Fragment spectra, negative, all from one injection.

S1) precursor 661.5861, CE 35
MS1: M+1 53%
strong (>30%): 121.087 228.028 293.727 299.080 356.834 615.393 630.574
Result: Likely inorganic or metal-containing ion. A better scan would help confirm this. Retention 7.9 min.

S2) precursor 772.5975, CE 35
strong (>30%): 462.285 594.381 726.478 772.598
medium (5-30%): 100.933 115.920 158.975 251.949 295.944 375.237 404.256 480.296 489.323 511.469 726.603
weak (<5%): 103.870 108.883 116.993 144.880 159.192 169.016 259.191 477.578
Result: Ion formula C43H82NO10-; adduct and structure open. The spectrum may be mixed. Retention 7.9 min.

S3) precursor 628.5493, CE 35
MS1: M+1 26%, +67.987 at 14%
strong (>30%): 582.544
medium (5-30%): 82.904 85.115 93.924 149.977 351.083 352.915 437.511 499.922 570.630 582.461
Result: Best ion formula, uncertain: C37H74NO6-. Retention 8.0 min.
Annotated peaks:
  582.544 = C36H72NO4-
  437.511 = C31H65-

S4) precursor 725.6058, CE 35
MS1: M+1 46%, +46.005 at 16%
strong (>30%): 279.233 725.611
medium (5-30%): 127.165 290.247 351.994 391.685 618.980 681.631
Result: Best ion formula, uncertain: C47H81O5-. A better scan would help confirm this. Retention 8.0 min.

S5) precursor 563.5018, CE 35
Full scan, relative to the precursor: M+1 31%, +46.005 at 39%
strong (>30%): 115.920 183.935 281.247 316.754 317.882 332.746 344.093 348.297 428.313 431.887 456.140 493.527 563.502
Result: Best ion formula, uncertain: C36H67O4-. A better scan would help confirm this. Some main peaks are unassigned, so the spectrum may be mixed. Retention 8.0 min.

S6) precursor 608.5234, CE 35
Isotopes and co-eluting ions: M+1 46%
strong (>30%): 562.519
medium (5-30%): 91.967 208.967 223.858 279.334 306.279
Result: Best ion formula, uncertain: C37H70NO5-. Retention 7.9 min.
Annotated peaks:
  562.519 = C36H68NO3-
  306.279 = C20H36NO-

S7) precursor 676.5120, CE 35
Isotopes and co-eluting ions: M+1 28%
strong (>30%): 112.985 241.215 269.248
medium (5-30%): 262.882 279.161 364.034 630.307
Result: Best ion formula, uncertain: C38H71NNaO7-. This ion alone may not settle the call. Retention 7.9 min.
Annotated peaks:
  279.161 = C16H23O4-
  269.248 = C17H33O2-
  241.215 = C15H29O2-
  112.985 = C2H2NaO4-

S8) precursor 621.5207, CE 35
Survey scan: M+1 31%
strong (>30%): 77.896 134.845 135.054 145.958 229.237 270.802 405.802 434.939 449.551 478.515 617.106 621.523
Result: Likely inorganic or metal-containing ion. Retention 7.9 min.

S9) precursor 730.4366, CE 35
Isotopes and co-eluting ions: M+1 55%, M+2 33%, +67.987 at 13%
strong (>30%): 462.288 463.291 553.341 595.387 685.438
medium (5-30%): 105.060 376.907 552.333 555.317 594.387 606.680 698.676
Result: Formula candidates: C37H64NO13-, score 0.29. Retention 8.0 min.

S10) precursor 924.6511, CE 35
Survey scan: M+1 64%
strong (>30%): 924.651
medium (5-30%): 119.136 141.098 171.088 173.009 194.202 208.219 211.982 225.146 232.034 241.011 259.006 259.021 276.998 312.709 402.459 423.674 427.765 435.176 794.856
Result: Probably PI-Cer 42:0;O4, C48H96NO13P, as [M-H]-. Retention 8.0 min.
Annotated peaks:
  924.651 = C48H95NO13P- precursor
  259.021 = C6H12O9P-
  173.009 = C6H5O6-

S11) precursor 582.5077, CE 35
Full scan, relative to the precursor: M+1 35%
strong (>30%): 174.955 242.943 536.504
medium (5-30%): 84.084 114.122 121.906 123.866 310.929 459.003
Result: Best ion formula, uncertain: C35H68NO5-. Some main peaks are unassigned, so the spectrum may be mixed. Retention 7.9 min.

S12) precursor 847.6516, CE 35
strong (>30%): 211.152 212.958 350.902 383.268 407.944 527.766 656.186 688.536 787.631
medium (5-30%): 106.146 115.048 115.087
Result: Best ion formula, uncertain: C46H92N2O9P-. A better scan would help confirm this. Retention 7.9 min.

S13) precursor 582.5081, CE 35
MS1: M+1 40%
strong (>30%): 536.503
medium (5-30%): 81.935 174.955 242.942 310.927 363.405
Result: Best ion formula, uncertain: C35H68NO5-. Retention 7.9 min.
Annotated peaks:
  536.503 = C34H66NO3-

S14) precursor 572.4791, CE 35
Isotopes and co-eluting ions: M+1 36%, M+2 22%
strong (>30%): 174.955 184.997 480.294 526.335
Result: Best ion formula, uncertain: C34H67ClNO3-. This ion alone may not settle the call. Some main peaks are unassigned, so the spectrum may be mixed. Retention 7.9 min.

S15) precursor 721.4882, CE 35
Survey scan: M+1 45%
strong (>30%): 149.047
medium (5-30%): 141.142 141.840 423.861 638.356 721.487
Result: Best ion formula, uncertain: C41H69O10-. Some main peaks are unassigned, so the spectrum may be mixed. Retention 7.9 min.

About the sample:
Species: Homo sapiens
Instrument: Obitrap ID-X Tribrid
Time: 219 days post-mortem
Clinical group: deceased body donor
Material: tibial bone
Decomposition stage: Skeletonised
Method: HILIC, negative ESI, metabolomics
Project: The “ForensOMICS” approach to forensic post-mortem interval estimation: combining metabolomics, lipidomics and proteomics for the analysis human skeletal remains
